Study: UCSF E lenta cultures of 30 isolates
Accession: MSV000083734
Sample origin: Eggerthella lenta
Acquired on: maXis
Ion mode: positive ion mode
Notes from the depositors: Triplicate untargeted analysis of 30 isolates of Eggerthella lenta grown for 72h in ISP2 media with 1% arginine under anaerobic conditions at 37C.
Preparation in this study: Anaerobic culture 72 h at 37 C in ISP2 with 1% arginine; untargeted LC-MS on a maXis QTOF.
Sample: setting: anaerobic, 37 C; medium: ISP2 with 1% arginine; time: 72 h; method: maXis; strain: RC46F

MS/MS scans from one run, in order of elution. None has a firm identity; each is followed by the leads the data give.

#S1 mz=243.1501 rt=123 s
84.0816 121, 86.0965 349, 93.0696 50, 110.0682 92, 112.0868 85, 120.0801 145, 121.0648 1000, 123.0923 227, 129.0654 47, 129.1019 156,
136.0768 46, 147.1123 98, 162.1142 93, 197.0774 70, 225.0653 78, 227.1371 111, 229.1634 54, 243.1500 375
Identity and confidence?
Ion formula probably C15H19N2O+. Estimated probability 0.70.
Peak assignments: 243.1500 precursor | 136.0768 C8H10NO+ | 129.1019 C6H13N2O+ | 123.0923 C7H11N2+ | 121.0648 C8H9O+ | 120.0801 C8H10N+ | 93.0696 C7H9+ | 86.0965 C5H12N+ | 84.0816 C5H10N+

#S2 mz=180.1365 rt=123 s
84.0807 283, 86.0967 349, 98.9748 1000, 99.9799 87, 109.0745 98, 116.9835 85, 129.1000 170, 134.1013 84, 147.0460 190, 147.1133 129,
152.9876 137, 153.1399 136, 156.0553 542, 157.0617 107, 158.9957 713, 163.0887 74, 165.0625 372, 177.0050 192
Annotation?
Small ions: 86.0967 C5H12N+, 84.0807 C5H10N+.

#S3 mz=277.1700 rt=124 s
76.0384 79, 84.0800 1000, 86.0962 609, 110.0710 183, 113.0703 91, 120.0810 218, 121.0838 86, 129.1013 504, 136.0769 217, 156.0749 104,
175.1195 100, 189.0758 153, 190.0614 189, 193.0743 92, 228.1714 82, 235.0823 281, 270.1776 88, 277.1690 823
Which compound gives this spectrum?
Small ions: 120.0810 C8H10N+, 86.0962 C5H12N+, 84.0800 C5H10N+, 76.0384 C2H6NO2+.

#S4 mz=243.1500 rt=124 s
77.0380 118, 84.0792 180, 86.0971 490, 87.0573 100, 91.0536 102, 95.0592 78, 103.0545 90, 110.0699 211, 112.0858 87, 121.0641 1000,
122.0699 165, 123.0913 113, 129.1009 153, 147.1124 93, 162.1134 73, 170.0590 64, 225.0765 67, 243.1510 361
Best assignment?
Ion formula probably C15H19N2O+. Estimated probability 0.64.
Peak assignments: 243.1510 precursor | 123.0913 C7H11N2+ | 121.0641 C8H9O+ | 103.0545 C8H7+ | 91.0536 C7H7+ | 86.0971 C5H12N+ | 77.0380 C6H5+

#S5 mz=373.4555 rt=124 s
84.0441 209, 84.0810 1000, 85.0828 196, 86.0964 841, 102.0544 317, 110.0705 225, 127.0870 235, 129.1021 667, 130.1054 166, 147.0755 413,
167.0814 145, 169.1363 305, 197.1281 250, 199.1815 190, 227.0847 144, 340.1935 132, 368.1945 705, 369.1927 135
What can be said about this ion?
Small ions: 102.0544 C4H8NO2+, 86.0964 C5H12N+, 84.0810 C5H10N+, 84.0441 C4H6NO+.

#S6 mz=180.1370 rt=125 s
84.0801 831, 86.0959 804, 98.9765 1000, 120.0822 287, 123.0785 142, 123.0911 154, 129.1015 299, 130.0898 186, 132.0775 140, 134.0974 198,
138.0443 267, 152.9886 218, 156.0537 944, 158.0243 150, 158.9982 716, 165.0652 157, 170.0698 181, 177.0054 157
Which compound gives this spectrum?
Small ions: 134.0974 C9H12N+, 123.0911 C7H11N2+, 86.0959 C5H12N+, 84.0801 C5H10N+.

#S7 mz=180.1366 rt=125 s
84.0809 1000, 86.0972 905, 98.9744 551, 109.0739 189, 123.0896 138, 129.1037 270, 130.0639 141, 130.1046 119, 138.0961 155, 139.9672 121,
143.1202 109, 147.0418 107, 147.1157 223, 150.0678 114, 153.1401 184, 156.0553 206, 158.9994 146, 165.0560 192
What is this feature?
Small ions: 86.0972 C5H12N+, 84.0809 C5H10N+.

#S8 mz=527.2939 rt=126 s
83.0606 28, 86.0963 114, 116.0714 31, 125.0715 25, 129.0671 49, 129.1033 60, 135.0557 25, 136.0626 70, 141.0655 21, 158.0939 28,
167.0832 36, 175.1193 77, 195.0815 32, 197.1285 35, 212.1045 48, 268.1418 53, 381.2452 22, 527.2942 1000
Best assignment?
Small ions: 141.0655 C6H9N2O2+, 129.1033 C6H13N2O+, 125.0715 C6H9N2O+, 116.0714 C5H10NO2+, 86.0963 C5H12N+, 83.0606 C4H7N2+.

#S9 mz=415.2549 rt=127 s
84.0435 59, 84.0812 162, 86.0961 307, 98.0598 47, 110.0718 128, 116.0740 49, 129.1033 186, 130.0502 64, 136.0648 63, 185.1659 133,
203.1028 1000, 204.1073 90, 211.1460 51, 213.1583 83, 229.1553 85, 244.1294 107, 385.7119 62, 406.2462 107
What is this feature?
Ion formula probably C19H35N4O6+. A better scan would help confirm this. Estimated probability 0.78.
Peak assignments: 244.1294 C10H18N3O4+ | 229.1553 C11H21N2O3+ | 203.1028 C8H15N2O4+ | 185.1659 C10H21N2O+ | 130.0502 C5H8NO3+ | 129.1033 C6H13N2O+ | 110.0718 C5H8N3+ | 98.0598 C5H8NO+ | 86.0961 C5H12N+ | 84.0812 C5H10N+

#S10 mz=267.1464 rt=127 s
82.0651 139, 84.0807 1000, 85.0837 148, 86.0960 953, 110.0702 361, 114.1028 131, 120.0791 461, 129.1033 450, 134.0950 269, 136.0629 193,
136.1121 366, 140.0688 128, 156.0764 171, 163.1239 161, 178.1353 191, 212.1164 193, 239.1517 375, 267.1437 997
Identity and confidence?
Ion formula probably C12H19N4O3+. A better scan would help confirm this. Estimated probability 0.75.
Peak assignments: 267.1437 precursor | 239.1517 C11H19N4O2+ (CO lost) | 212.1164 C10H16N2O3+• | 178.1353 C10H16N3+ (C2H3NO3 lost) | 163.1239 C10H15N2+ | 156.0764 C6H10N3O2+ | 140.0688 C5H8N4O+• | 136.1121 C9H14N+ | 136.0629 C7H8N2O+• | 129.1033 C6H13N2O+ | 114.1028 C5H12N3+ | 86.0960 C5H12N+ | 84.0807 C5H10N+ | 82.0651 C5H8N+

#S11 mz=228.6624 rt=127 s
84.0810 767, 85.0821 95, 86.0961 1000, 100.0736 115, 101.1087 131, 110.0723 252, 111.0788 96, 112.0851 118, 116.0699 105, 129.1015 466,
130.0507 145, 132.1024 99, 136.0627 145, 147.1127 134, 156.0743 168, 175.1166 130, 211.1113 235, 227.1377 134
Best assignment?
Unassigned.

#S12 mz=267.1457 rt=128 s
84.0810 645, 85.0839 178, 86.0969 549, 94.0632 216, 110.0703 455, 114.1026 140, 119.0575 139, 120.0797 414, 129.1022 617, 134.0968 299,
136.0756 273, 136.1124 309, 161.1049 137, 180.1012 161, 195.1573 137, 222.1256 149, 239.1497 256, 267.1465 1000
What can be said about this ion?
Ion formula probably C12H19N4O3+. Estimated probability 0.60.
Peak assignments: 267.1465 precursor | 239.1497 C11H19N4O2+ (CO lost) | 136.1124 C9H14N+ | 136.0756 C8H10NO+ | 134.0968 C9H12N+ | 129.1022 C6H13N2O+ | 114.1026 C5H12N3+ | 86.0969 C5H12N+ | 84.0810 C5H10N+

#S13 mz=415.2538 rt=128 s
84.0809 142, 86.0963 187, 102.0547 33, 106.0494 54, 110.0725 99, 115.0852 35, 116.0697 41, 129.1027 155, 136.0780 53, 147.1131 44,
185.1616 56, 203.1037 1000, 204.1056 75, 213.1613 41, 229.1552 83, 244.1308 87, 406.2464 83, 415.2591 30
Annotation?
Ion formula probably C19H35N4O6+. A better scan would help confirm this. Estimated probability 0.51.
Peak assignments: 415.2591 precursor | 229.1552 C11H21N2O3+ | 213.1613 C11H21N2O2+ | 203.1037 C8H15N2O4+ | 147.1131 C6H15N2O2+ | 129.1027 C6H13N2O+ | 106.0494 C3H8NO3+ | 86.0963 C5H12N+ | 84.0809 C5H10N+

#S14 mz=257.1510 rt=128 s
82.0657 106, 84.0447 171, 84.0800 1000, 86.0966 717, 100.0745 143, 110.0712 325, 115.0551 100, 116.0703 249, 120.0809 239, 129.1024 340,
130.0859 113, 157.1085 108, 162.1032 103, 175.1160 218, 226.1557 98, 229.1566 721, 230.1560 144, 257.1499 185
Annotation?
Ion formula probably C12H21N2O4+. A better scan would help confirm this. Estimated probability 0.81.
Peak assignments: 257.1499 precursor | 229.1566 C11H21N2O3+ (CO lost) | 130.0859 C6H12NO2+ | 129.1024 C6H13N2O+ | 120.0809 C8H10N+ | 116.0703 C5H10NO2+ | 115.0551 C9H7+ | 86.0966 C5H12N+ | 84.0800 C5H10N+ | 84.0447 C4H6NO+ | 82.0657 C5H8N+

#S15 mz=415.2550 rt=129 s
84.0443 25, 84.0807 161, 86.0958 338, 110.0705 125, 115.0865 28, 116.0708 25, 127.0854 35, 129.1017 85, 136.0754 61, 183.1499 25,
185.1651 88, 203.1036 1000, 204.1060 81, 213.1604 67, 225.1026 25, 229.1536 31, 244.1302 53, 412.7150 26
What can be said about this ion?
Ion formula probably C19H35N4O6+. A better scan would help confirm this. Estimated probability 0.72.
Peak assignments: 244.1302 C10H18N3O4+ | 213.1604 C11H21N2O2+ | 203.1036 C8H15N2O4+ | 185.1651 C10H21N2O+ | 136.0754 C8H10NO+ | 129.1017 C6H13N2O+ | 110.0705 C5H8N3+ | 86.0958 C5H12N+ | 84.0807 C5H10N+

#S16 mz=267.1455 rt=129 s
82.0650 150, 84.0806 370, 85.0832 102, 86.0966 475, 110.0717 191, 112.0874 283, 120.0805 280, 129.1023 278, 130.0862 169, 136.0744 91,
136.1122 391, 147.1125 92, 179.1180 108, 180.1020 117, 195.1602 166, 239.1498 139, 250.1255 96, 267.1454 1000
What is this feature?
Ion formula probably C12H19N4O3+. Estimated probability 0.76.
Peak assignments: 267.1454 precursor | 239.1498 C11H19N4O2+ (CO lost) | 195.1602 C10H19N4+ (C2O3 lost) | 180.1020 C10H14NO2+ (C2H5N3O lost) | 179.1180 C10H15N2O+ (C2H4N2O2 lost) | 147.1125 C6H15N2O2+ | 136.1122 C9H14N+ | 136.0744 C6H8N4+• | 130.0862 C6H12NO2+ | 129.1023 C6H13N2O+ | 120.0805 C8H10N+ | 112.0874 C5H10N3+ | 110.0717 C5H8N3+ | 86.0966 C5H12N+ | 84.0806 C5H10N+ | 82.0650 C5H8N+

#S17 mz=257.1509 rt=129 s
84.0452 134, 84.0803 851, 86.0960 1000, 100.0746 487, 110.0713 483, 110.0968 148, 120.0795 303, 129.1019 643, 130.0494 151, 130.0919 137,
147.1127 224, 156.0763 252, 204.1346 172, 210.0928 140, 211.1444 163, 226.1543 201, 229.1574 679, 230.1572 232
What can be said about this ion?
Ion formula probably C12H21N2O4+. A better scan would help confirm this. Estimated probability 0.82.
Peak assignments: 211.1444 C11H19N2O2+ (CH2O2 lost) | 147.1127 C6H15N2O2+ | 130.0494 C5H8NO3+ | 129.1019 C6H13N2O+ | 110.0968 C7H12N+ | 86.0960 C5H12N+ | 84.0803 C5H10N+ | 84.0452 C4H6NO+

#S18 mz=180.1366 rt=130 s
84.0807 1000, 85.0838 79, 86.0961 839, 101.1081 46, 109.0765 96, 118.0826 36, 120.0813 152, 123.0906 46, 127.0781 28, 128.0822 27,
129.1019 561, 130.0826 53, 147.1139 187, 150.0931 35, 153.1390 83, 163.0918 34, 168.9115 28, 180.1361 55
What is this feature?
Small ions: 120.0813 C8H10N+, 109.0765 C6H9N2+, 86.0961 C5H12N+, 84.0807 C5H10N+.

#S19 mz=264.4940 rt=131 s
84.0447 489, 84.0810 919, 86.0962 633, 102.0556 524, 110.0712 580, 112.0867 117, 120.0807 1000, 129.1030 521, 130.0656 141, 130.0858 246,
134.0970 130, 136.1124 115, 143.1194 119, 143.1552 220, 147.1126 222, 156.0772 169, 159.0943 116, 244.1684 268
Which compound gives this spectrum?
Not annotated.

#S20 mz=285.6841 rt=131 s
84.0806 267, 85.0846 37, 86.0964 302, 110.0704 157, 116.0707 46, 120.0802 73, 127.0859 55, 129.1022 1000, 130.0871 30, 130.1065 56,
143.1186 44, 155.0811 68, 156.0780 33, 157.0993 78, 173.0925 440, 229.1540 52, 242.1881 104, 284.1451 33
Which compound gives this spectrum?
Small ions: 84.0806 C5H10N+.

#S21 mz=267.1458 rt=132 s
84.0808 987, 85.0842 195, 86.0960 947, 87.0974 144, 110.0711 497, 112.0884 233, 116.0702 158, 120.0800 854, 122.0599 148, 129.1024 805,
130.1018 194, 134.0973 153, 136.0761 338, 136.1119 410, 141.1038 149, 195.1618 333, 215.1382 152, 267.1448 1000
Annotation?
Ion formula probably C12H19N4O3+. Estimated probability 0.76.
Peak assignments: 267.1448 precursor | 195.1618 C10H19N4+ (C2O3 lost) | 136.1119 C9H14N+ | 136.0761 C8H10NO+ | 134.0973 C9H12N+ | 129.1024 C6H13N2O+ | 122.0599 C7H8NO+ | 120.0800 C8H10N+ | 116.0702 C5H10NO2+ | 110.0711 C5H8N3+ | 86.0960 C5H12N+ | 84.0808 C5H10N+

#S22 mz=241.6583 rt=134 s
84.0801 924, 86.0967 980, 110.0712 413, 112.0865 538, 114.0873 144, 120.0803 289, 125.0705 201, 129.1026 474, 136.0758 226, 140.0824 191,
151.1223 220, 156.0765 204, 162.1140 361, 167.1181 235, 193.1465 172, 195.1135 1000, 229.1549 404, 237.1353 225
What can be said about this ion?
No confident match or formula.

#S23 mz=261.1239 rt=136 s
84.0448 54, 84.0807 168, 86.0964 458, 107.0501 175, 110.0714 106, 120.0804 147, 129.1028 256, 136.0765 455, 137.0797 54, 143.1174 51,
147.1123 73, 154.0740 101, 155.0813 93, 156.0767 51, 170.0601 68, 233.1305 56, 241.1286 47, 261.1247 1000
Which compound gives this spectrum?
Tentatively cyclo(tyrosyl-prolyl), O=C1NC(Cc2ccc(O)cc2)C(=O)N2CCCC12 or a related isomer (C14H16N2O3, [M+H]+). Class: Carboxylic acids and derivatives. Estimated probability 0.66.
Peak assignments: 261.1247 precursor | 170.0601 C11H8NO+ (C3H9NO2 lost) | 155.0813 C7H11N2O2+ | 154.0740 C7H10N2O2+• | 136.0765 C8H10NO+ | 129.1028 C6H13N2O+ | 120.0804 C8H10N+ | 107.0501 C7H7O+ | 86.0964 C5H12N+ | 84.0807 C5H10N+ | 84.0448 C4H6NO+
Structure candidates for C14H16N2O3 [M+H]+, most likely first: 0.66 cyclo(tyrosyl-prolyl), O=C1NC(Cc2ccc(O)cc2)C(=O)N2CCCC12 | 0.34 none of these

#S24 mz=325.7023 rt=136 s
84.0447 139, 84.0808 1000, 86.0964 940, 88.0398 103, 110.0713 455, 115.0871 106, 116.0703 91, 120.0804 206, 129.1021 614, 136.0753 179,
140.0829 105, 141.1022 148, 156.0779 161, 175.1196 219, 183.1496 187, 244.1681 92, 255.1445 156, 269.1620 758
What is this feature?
Small ions: 120.0804 C8H10N+, 116.0703 C5H10NO2+, 115.0871 C5H11N2O+, 110.0713 C5H8N3+, 88.0398 C3H6NO2+, 86.0964 C5H12N+, 84.0808 C5H10N+, 84.0447 C4H6NO+.

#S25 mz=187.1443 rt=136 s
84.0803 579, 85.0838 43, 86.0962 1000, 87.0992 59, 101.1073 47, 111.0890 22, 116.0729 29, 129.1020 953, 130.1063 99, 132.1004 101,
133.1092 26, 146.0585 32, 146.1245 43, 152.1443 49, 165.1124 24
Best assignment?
Ion C9H19N2O2+, likely [M+H]+ of C9H18N2O2; structure open. Estimated probability 0.80.
Peak assignments: 129.1020 C6H13N2O+ (C3H6O lost) | 101.1073 C5H13N2+ (C4H6O2 lost) | 86.0962 C5H12N+ | 84.0803 C5H10N+
